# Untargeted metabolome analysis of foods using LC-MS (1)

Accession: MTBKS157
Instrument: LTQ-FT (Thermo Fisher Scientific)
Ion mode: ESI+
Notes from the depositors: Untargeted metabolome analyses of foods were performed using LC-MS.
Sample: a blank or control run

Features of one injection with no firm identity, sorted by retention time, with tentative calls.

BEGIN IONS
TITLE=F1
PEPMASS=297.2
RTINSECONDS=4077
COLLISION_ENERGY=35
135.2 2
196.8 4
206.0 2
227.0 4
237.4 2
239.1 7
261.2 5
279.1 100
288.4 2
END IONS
Ion formula probably C18H33O3+. This spectrum alone may not be enough to confirm it.

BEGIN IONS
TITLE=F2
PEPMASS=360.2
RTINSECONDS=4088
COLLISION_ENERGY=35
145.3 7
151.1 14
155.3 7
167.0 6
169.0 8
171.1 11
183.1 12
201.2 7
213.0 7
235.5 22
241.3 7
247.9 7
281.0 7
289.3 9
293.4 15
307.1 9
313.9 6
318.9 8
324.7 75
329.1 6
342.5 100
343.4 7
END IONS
Ion formula probably C18H34NO6+. This spectrum alone may not be enough to confirm it.

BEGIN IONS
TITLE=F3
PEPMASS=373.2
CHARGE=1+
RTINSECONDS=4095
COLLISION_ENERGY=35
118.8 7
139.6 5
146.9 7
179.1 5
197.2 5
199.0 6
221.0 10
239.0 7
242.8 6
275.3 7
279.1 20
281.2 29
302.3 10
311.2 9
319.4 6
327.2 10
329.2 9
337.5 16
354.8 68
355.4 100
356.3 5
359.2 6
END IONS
Ion formula probably C23H33O4+. This spectrum alone may not be enough to confirm it.
